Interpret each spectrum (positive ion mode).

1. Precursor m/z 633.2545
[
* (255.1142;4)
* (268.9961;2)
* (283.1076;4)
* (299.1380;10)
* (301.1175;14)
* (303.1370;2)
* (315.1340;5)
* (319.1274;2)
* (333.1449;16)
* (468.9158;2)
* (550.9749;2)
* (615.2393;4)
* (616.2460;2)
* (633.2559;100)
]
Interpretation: C33H37N4O9+; most likely C33H36N4O9 as [M+H]+. No structure assigned. Likely class: Tetrapyrroles and derivatives. Confidence 0.89. Observed at 0.4 min.
Peak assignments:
- 255.1142 = C15H15N2O2+
- 283.1076 = C16H15N2O3+
- 299.1380 = C14H21NO6+•
- 301.1175 = C13H19NO7+•
- 303.1370 = C19H17N3O+•
- 315.1340 = C17H19N2O4+
- 333.1449 = C17H21N2O5+
- 633.2559 = C33H37N4O9+ precursor

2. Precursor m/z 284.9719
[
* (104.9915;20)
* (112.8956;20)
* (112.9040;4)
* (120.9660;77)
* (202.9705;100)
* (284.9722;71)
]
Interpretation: Likely inorganic or metal-containing ion. Confidence 0.80. Observed at 0.4 min.

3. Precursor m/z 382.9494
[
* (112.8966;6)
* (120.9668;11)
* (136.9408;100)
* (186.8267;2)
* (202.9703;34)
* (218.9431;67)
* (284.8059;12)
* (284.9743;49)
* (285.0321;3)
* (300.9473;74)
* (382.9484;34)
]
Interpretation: Likely inorganic or metal-containing ion. Confidence 0.80. Observed at 0.4 min.

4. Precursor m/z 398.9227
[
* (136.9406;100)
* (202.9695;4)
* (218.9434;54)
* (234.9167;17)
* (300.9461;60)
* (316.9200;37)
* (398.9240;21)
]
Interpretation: Likely inorganic or metal-containing ion. Confidence 0.80. Observed at 0.4 min.

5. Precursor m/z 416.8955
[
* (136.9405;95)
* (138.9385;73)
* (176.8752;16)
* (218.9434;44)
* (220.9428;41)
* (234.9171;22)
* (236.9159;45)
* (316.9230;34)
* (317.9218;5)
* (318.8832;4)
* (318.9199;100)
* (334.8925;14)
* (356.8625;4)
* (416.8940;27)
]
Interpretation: Likely inorganic or metal-containing ion. Confidence 0.80. Observed at 0.4 min.

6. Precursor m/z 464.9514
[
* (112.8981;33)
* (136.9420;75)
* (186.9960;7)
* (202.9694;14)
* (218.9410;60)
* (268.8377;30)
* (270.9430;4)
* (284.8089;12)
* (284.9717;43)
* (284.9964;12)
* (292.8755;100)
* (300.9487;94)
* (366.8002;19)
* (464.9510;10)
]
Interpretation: Likely inorganic or metal-containing ion. Confidence 0.80. Observed at 0.4 min.

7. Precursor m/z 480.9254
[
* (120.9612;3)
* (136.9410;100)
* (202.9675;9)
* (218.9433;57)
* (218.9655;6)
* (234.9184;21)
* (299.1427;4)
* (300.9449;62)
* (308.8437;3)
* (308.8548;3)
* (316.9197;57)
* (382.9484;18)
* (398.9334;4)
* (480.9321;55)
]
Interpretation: Likely inorganic or metal-containing ion. Confidence 0.80. Observed at 0.4 min.

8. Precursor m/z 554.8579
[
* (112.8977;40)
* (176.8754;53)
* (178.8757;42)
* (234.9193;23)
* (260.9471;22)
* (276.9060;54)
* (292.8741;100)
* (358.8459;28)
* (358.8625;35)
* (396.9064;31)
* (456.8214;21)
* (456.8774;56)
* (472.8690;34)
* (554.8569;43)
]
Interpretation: Likely inorganic or metal-containing ion. A better scan would help confirm this. Confidence 0.75. Observed at 0.4 min.

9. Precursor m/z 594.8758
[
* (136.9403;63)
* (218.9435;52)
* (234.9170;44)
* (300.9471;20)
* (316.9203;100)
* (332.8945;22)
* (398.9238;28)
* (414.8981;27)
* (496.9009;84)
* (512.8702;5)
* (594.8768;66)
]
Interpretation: Likely inorganic or metal-containing ion. Confidence 0.80. Observed at 0.4 min.

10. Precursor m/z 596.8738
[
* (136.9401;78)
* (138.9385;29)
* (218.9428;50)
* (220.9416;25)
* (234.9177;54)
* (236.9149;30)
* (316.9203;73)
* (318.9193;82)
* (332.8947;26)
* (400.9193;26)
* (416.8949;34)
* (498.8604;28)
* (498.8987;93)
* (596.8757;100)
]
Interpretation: Likely inorganic or metal-containing ion. Confidence 0.80. Observed at 0.4 min.

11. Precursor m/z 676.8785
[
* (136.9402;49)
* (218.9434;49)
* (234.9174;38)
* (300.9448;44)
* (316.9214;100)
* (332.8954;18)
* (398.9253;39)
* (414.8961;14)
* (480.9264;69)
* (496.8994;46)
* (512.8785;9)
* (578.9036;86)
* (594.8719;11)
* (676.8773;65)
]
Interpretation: Likely inorganic or metal-containing ion. Confidence 0.80. Observed at 0.4 min.

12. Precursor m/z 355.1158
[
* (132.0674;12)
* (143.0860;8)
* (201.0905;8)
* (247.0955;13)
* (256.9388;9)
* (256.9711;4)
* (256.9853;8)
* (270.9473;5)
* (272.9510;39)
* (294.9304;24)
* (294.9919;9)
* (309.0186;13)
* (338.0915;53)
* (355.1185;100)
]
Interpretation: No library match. No confident formula. Precursor loses NH3 to 338.0915. By mass alone: 143.0860 C11H11+. Observed at 0.5 min.

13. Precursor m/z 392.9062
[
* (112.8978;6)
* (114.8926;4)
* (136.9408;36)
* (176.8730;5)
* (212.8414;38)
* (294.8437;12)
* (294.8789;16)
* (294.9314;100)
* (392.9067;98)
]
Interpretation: Likely inorganic or metal-containing ion. Confidence 0.80. Observed at 0.5 min.

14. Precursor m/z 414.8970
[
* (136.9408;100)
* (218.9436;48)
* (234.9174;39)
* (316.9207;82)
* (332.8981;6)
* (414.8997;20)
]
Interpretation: Likely inorganic or metal-containing ion. Confidence 0.80. Observed at 0.5 min.

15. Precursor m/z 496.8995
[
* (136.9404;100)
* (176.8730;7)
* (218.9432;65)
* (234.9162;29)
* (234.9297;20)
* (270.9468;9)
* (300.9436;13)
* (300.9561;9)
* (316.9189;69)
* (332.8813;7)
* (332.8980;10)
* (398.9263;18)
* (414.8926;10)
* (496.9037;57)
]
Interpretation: Likely inorganic or metal-containing ion. Confidence 0.80. Observed at 0.5 min.

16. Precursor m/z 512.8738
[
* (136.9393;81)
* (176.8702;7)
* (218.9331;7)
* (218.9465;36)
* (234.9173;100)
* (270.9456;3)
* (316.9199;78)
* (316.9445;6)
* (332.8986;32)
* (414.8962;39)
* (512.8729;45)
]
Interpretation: Likely inorganic or metal-containing ion. Confidence 0.80. Observed at 0.5 min.

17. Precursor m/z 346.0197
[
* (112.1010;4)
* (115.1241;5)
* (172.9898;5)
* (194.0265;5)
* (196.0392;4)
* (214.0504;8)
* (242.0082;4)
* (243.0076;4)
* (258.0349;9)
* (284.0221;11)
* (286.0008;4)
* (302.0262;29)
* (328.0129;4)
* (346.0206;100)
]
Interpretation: Likely metal adduct ion. Confidence 0.65. Observed at 0.5 min.

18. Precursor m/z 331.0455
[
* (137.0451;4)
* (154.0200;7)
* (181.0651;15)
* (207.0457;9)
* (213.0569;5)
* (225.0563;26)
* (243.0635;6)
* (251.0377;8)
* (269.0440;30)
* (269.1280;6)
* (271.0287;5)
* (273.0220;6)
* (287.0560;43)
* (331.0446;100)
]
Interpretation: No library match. Candidate ion formulas, none certain: C13H13N2NaO5P+ 0.38. Precursor loses CO2 to 287.0560. Observed at 0.5 min.

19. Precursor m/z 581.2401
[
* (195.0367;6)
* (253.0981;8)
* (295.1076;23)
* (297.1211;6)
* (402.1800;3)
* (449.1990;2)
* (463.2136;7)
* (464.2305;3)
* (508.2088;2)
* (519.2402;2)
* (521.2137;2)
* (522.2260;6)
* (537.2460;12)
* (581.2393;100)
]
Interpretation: C33H33N4O6+; most likely C33H32N4O6 as [M+H]+. No structure assigned. Likely class: Tetrapyrroles and derivatives. Confidence 0.71. Observed at 0.6 min.
Peak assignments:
- 253.0981 = C15H13N2O2+
- 295.1076 = C17H15N2O3+
- 297.1211 = C12H17N4O5+
- 402.1800 = C21H26N2O6+•
- 449.1990 = C28H25N4O2+
- 519.2402 = C32H31N4O3+
- 522.2260 = C31H30N4O4+•
- 581.2393 = C33H33N4O6+ precursor

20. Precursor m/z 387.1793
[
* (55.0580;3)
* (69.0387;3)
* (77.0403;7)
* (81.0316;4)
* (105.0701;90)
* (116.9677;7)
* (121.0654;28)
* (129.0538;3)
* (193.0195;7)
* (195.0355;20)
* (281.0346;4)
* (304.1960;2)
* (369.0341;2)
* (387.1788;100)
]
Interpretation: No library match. No confident formula. By mass alone: 121.0654 C8H9O+, 105.0701 C8H9+. Observed at 0.6 min.

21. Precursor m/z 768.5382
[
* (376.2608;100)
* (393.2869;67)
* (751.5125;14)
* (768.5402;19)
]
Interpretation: Tentatively CC(C)(C)C(=O)Nc1cc(NC(=O)C(C)(C)C)cc(NC(=O)C(C)(C)C)c1 (C21H33N3O3, [2M+NH4]+). Another ion of the same compound would help confirm this. Confidence 0.53. Observed at 0.6 min.
Peak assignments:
- 376.2608 = C21H34N3O3+
- 393.2869 = C21H37N4O3+
- 751.5125 = C42H67N6O6+
- 768.5402 = C42H70N7O6+ precursor

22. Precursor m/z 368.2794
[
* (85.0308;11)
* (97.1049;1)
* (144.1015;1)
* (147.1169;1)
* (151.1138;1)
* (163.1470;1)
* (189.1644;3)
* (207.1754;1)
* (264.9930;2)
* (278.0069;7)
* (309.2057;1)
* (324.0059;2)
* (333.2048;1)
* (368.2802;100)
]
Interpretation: Best ion formula, uncertain: C21H38NO4+. Observed at 0.6 min.

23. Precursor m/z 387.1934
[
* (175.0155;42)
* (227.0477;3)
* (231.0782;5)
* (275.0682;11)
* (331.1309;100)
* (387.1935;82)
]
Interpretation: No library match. Candidate ion formulas, none certain: C19H32O6P+ 0.50; C24H28NaO3+ 0.10. Precursor loses C4H8 to 331.1309. Observed at 0.8 min.

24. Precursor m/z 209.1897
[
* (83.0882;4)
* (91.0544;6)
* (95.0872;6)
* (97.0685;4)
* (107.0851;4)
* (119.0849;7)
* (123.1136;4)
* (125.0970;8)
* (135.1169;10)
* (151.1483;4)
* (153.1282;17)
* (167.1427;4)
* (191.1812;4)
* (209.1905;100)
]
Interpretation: Ion formula C14H25O+; adduct and structure open. A better scan would help confirm this. Confidence 0.98. Observed at 0.8 min.
Ranked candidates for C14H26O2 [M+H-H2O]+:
- 2,4,7,9-Tetramethyl-5-decyne-4,7-diol, CC(C)CC(C)(O)C#CC(C)(O)CC(C)C: 14%
- none of these: 86%
Peak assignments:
- 91.0544 = C7H7+
- 107.0851 = C8H11+
- 125.0970 = C8H13O+
- 135.1169 = C10H15+
- 151.1483 = C11H19+
- 153.1282 = C10H17O+
- 167.1427 = C11H19O+
- 209.1905 = C14H25O+ precursor

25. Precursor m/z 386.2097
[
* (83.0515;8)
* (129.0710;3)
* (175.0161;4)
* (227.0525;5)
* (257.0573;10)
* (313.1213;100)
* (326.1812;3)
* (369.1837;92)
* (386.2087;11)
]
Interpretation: Best ion formula, uncertain: C19H33NO5P+. Confidence 0.57. Observed at 0.8 min.
Peak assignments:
- 257.0573 = C11H14O5P+
- 313.1213 = C15H22O5P+
- 369.1837 = C19H30O5P+
- 386.2087 = C19H33NO5P+ precursor

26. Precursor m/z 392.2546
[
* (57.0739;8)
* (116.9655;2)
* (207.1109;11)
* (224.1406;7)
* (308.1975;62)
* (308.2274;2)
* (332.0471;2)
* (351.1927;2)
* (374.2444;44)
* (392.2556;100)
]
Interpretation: C21H34N3O4+; most likely C21H33N3O4 as [M+H]+. No structure assigned. Confidence 0.74. Observed at 0.8 min.
Ranked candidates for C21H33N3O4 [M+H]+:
- CC(C)(C)C(=O)Nc1cc(NC(=O)C(C)(C)C)c(O)c(NC(=O)C(C)(C)C)c1 (in silico): 19%
- none of these: 81%
Peak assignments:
- 224.1406 = C11H18N3O2+
- 308.1975 = C16H26N3O3+
- 374.2444 = C21H32N3O3+
- 392.2556 = C21H34N3O4+ precursor

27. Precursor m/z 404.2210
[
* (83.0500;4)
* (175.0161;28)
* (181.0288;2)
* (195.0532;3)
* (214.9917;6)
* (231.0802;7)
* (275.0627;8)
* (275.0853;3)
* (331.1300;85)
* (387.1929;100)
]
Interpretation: Likely metal adduct ion. Confidence 0.57. Observed at 0.8 min.

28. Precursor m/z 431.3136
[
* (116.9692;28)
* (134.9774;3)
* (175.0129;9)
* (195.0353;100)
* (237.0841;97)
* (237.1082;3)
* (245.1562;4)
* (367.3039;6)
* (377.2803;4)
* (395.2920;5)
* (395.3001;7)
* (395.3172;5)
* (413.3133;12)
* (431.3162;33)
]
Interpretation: Best ion formula, uncertain: C27H43O4+. A better scan would help confirm this. Much of the strong signal is not assigned to this ion. Observed at 0.8 min.

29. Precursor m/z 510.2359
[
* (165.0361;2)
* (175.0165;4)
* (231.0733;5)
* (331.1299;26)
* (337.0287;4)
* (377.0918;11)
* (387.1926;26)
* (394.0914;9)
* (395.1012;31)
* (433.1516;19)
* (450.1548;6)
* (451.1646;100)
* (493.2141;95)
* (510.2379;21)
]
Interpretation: Best ion formula, uncertain: C22H42NO8P2+. A better scan would help confirm this. Confidence 0.74. Observed at 0.9 min.
Peak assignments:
- 395.1012 = C15H25O8P2+
- 451.1646 = C19H33O8P2+
- 493.2141 = C22H39O8P2+
- 510.2379 = C22H42NO8P2+ precursor

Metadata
Source given for the study: Homo sapiens/Rattus norvegicus
This injection: method: QTOF positive mode
Project: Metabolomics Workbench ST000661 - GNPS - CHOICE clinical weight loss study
